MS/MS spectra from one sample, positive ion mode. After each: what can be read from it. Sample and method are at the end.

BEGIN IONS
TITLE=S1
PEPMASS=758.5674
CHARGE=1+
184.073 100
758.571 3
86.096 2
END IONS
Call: Best ion formula, uncertain: C42H81NO8P+. Likely class: Glycerophospholipids.
Peak assignments: 758.571 C42H81NO8P+ (precursor) | 184.073 C5H15NO4P+

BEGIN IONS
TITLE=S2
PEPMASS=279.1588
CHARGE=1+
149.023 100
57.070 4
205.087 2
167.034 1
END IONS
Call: Tentatively Dibutyl phthalate, CCCCOC(=O)c1ccccc1C(=O)OCCCC or a related isomer (C16H22O4, [M+H]+). Likely class: Benzene and substituted derivatives.
Ranked candidates for C16H22O4 [M+H]+: Dibutyl phthalate, CCCCOC(=O)c1ccccc1C(=O)OCCCC: 0.41 | Octyl hydrogen phthalate, CCCCCCCCOC(=O)c1ccccc1C(=O)O: 0.11 | Butyl isobutyl phthalate, CCCCOC(=O)c1ccccc1C(=O)OCC(C)C: 0.06 | Diisobutyl phthalate, CC(C)COC(=O)c1ccccc1C(=O)OCC(C)C: 0.06 | not listed: 0.36
Peak assignments: 149.023 C8H5O3+ loss of C8H18O

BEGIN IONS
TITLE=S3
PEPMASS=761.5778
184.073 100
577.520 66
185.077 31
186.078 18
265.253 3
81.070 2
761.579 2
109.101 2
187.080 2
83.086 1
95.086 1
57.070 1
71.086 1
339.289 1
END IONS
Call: Best ion formula, uncertain: C41H82N2O8P+. This ion alone may not settle the call.
Peak assignments: 761.579 C41H82N2O8P+ (precursor) | 577.520 C37H69O4+ loss of C4H13N2O4P | 184.073 C5H15NO4P+

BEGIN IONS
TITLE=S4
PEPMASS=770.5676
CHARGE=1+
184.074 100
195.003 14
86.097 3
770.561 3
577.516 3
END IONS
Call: Best ion formula, uncertain: C43H81NO8P+.
Peak assignments: 770.561 C43H81NO8P+ (precursor) | 184.074 C5H15NO4P+

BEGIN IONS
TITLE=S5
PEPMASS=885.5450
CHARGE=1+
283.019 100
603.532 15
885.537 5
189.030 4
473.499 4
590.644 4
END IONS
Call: Probably PI 36:2, C45H83O13P, as [M+Na]+.
Peak assignments: 885.537 C45H83NaO13P+ (precursor) | 603.532 C37H72NaO4+ | 283.019 C6H13NaO9P+ | 189.030 C5H11NaO4P+

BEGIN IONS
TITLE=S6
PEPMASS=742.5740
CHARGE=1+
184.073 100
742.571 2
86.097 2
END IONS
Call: Likely formula C42H80NO7P ([M+H]+, ion C42H81NO7P+). Likely class: Glycerophospholipids.
Peak assignments: 742.571 C42H81NO7P+ (precursor) | 184.073 C5H15NO4P+

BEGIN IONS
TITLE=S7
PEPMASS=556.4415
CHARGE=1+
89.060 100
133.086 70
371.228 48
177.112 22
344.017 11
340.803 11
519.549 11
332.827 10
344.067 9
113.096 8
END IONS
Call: Likely Octaethylene glycol monododecyl ether, CCCCCCCCCCCCOCCOCCOCCOCCOCCOCCOCCOCCO or a close isomer (C28H58O9, [M+NH4]+). Likely class: Organooxygen compounds.
Ranked candidates for C28H58O9 [M+NH4]+: Octaethylene glycol monododecyl ether, CCCCCCCCCCCCOCCOCCOCCOCCOCCOCCOCCOCCO: 0.73 | not listed: 0.27
Peak assignments: 371.228 C16H35O9+ loss of C12H27N | 177.112 C8H17O4+ | 133.086 C6H13O3+ | 113.096 C7H13O+ | 89.060 C4H9O2+

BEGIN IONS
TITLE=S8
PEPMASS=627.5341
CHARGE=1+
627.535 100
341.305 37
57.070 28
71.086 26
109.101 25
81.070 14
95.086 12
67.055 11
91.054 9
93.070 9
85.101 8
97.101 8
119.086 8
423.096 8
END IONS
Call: Likely formula C41H72O5 ([M+H-H2O]+, ion C41H71O4+).
Peak assignments: 627.535 C41H71O4+ (precursor) | 341.305 C21H41O3+ | 119.086 C9H11+ | 109.101 C8H13+ | 97.101 C7H13+ | 95.086 C7H11+ | 93.070 C7H9+ | 91.054 C7H7+ | 85.101 C6H13+ | 81.070 C6H9+ | 71.086 C5H11+ | 67.055 C5H7+ | 57.070 C4H9+

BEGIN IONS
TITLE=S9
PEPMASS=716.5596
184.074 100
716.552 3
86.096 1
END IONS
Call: Probably PC O-32:2, C40H78NO7P, as [M+H]+.
Peak assignments: 716.552 C40H79NO7P+ (precursor) | 184.074 C5H15NO4P+

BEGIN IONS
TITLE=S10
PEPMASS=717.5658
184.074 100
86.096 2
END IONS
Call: Tentatively the lipid PC O-32:2 (C40H78NO7P, [M+H]+). What was isolated is the M+1 isotope of that ion.

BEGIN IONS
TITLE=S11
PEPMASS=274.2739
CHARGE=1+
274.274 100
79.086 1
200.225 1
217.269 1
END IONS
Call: Best ion formula, uncertain: C16H36NO2+.

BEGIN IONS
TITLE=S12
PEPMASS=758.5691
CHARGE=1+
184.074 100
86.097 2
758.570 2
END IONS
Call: Best ion formula, uncertain: C42H81NO8P+. Likely class: Glycerophospholipids.
Peak assignments: 758.570 C42H81NO8P+ (precursor) | 184.074 C5H15NO4P+

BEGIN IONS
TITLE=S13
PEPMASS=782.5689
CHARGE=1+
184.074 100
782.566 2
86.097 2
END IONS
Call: Probably PC 36:4, C44H80NO8P, as [M+H]+.
Peak assignments: 782.566 C44H81NO8P+ (precursor) | 184.074 C5H15NO4P+

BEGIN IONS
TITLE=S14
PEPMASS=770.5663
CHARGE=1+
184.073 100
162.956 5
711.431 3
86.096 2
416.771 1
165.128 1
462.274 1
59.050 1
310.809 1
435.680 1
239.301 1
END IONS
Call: Best ion formula, uncertain: C43H81NO8P+.
Peak assignments: 184.073 C5H15NO4P+

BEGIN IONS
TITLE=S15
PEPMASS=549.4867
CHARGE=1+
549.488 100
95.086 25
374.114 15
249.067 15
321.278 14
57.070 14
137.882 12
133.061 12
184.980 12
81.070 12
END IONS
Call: Best ion formula, uncertain: C35H65O4+. A better scan would help confirm this.

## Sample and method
Organism or sample type: Homo sapiens
Acquired on: Thermo Q Exactive Orbitrap
Study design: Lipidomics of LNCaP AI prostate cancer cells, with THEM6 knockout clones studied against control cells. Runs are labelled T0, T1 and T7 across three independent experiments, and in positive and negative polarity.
Material: LNCaP AI cells
Strain: LNCaP AI
Extract: butanol-methanol (1:1)
Method: positive polarity, reversed-phase C18
Sample: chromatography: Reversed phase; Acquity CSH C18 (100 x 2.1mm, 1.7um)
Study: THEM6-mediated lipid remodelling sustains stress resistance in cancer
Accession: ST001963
